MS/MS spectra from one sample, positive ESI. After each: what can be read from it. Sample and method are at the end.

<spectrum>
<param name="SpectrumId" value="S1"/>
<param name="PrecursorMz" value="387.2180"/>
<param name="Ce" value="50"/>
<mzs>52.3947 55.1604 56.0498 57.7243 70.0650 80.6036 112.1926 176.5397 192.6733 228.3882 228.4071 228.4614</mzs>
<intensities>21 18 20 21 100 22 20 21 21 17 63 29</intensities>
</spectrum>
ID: Ion formula probably C15H28N7O5+. The selected precursor is its M+1 isotope peak. Retention time: 778 s.

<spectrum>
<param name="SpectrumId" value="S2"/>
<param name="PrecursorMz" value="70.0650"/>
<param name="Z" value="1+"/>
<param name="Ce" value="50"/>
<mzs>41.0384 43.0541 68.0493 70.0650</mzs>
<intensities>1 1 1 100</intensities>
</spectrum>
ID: The ion is C4H8N+. (p = 0.99). Retention time: 778 s.
Peak formulas, by exact mass: 70.0650: C4H8N+ (precursor) | 43.0541: C3H7+ | 41.0384: C3H5+

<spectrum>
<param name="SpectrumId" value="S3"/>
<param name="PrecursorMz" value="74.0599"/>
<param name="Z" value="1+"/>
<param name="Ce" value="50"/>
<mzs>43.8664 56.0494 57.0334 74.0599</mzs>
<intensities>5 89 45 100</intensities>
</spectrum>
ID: C3H8NO+; most likely C3H7NO as [M+H]+. No structure assigned. (p = 0.89). Retention time: 778 s.
Peak formulas, by exact mass: 74.0599: C3H8NO+ (precursor) | 57.0334: C3H5O+ | 56.0494: C3H6N+
Structure candidates for C3H7NO [M+H]+, most likely first: Aminoacetone, CC(=O)CN 39% | Propanamide, CCC(N)=O 9% | 2-aminoprop-2-en-1-ol, C=C(N)CO 3% | other 49%

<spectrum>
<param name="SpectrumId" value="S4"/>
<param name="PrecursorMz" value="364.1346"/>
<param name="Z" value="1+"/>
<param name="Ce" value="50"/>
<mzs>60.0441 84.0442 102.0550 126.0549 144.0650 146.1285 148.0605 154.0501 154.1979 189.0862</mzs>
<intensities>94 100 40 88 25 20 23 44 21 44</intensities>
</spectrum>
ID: Tentatively Ser-Glu-Glu, NC(CO)C(=O)NC(CCC(=O)O)C(=O)NC(CCC(=O)O)C(=O)O or a related isomer (C13H21N3O9, [M+H]+). (p = 0.61). Retention time: 778 s.
Peak formulas, by exact mass: 189.0862: C7H13N2O4+ | 154.0501: C7H8NO3+ | 148.0605: C5H10NO4+ | 146.1285: C6H16N3O+ | 144.0650: C6H10NO3+ | 126.0549: C6H8NO2+ | 102.0550: C4H8NO2+ | 84.0442: C4H6NO+ | 60.0441: C2H6NO+
Structure candidates for C13H21N3O9 [M+H]+, most likely first: Ser-Glu-Glu, NC(CO)C(=O)NC(CCC(=O)O)C(=O)NC(CCC(=O)O)C(=O)O 61% | other 39%

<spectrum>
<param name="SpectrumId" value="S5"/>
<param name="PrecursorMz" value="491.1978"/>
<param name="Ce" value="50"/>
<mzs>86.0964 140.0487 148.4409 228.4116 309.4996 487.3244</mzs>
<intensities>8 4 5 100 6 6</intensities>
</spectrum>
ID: The ion is C19H31N4O11+. This scan alone may not settle the call. Much of the strong signal is not assigned to this ion. Retention time: 778 s.

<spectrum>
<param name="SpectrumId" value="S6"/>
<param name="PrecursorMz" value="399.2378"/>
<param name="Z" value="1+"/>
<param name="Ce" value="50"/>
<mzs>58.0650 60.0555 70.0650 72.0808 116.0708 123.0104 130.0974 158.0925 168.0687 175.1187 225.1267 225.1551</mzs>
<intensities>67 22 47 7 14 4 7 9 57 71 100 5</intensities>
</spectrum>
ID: Small ions: 158.0925 C6H12N3O2+, 130.0974 C5H12N3O+, 116.0708 C5H10NO2+, 72.0808 C4H10N+, 70.0650 C4H8N+, 58.0650 C3H8N+. Commonly read as 70.0650 (proline immonium), though other structures fit. Retention time: 779 s.

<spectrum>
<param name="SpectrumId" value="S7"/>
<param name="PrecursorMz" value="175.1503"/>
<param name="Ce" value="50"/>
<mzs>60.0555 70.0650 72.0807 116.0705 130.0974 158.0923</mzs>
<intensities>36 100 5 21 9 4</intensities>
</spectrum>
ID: Unknown. The spectrum may be mixed. Retention time: 779 s.

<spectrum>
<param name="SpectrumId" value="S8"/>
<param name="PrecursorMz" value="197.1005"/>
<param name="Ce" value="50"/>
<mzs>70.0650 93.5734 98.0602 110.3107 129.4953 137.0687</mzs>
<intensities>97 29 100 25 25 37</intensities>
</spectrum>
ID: Tentatively Arginine, NC(N)=NCCCC(N)C(=O)O (C6H14N4O2, [M+Na]+). This scan alone may not settle the call. (p = 0.52). Retention time: 779 s.
Peak formulas, by exact mass: 137.0687: C5H10N2NaO+ | 98.0602: C5H8NO+ | 70.0650: C4H8N+
Structure candidates for C6H14N4O2 [M+Na]+, most likely first: Arginine, NC(N)=NCCCC(N)C(=O)O 52% | other 48%

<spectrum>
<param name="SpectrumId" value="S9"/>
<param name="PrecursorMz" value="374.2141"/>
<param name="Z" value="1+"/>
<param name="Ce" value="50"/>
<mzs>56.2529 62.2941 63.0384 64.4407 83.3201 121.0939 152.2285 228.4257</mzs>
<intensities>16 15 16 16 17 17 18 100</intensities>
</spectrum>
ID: Ion formula probably C14H28N7O5+. This scan alone may not settle the call. Much of the strong signal is not assigned to this ion. Retention time: 779 s.

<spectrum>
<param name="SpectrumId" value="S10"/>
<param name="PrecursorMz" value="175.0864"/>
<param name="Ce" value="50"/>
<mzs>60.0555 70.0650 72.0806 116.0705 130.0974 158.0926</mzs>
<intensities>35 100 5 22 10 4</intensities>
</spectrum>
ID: Unknown. The spectrum may be mixed. Retention time: 780 s.

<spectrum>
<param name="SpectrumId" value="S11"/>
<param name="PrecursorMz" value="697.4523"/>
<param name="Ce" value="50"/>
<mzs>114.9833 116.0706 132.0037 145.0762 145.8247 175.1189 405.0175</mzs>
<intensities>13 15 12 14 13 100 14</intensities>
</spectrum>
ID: Small ions: 145.0762 C9H9N2+, 116.0706 C5H10NO2+. Retention time: 780 s.

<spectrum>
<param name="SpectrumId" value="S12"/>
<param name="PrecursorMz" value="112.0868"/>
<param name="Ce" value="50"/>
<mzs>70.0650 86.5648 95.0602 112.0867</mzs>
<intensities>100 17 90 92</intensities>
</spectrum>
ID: The ion is C5H10N3+. May be an in-source fragment. (p = 1.00). Retention time: 780 s.
Peak formulas, by exact mass: 112.0867: C5H10N3+ (precursor) | 95.0602: C5H7N2+ | 70.0650: C4H8N+

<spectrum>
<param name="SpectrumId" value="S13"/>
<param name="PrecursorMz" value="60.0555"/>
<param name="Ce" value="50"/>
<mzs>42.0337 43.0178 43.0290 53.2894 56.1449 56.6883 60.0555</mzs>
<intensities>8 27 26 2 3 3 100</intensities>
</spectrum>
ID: The ion is CH6N3+. The spectrum may be mixed. Retention time: 780 s.

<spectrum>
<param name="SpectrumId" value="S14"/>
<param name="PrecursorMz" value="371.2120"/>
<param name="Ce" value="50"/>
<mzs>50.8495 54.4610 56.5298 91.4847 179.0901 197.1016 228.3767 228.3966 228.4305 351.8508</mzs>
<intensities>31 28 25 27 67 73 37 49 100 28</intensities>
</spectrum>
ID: The ion is C12H28N8NaO4+. This scan alone may not settle the call. Much of the strong signal is not assigned to this ion. Retention time: 780 s.

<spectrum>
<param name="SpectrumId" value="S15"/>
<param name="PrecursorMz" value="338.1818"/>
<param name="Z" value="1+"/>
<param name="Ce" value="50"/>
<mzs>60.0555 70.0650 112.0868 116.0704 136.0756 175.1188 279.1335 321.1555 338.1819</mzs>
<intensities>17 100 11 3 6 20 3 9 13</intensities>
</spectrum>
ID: Tentatively Arginyltyrosine, N=C(N)NCCCC(N)C(=O)NC(Cc1ccc(O)cc1)C(=O)O or a related isomer (C15H23N5O4, [M+H]+). Class: Carboxylic acids and derivatives. (p = 0.51). Retention time: 781 s.
Peak formulas, by exact mass: 338.1819: C15H24N5O4+ (precursor) | 321.1555: C15H21N4O4+ | 175.1188: C6H15N4O2+ | 136.0756: C8H10NO+ | 112.0868: C5H10N3+ | 70.0650: C4H8N+
Structure candidates for C15H23N5O4 [M+H]+, most likely first: Arginyltyrosine, N=C(N)NCCCC(N)C(=O)NC(Cc1ccc(O)cc1)C(=O)O 18% | Kyotorphin, N=C(N)NCCCC(NC(=O)C(N)Cc1ccc(O)cc1)C(=O)O 10% | other 72%

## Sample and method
Mass spectrometer: Thermo Orbitrap Exploris 240
Sample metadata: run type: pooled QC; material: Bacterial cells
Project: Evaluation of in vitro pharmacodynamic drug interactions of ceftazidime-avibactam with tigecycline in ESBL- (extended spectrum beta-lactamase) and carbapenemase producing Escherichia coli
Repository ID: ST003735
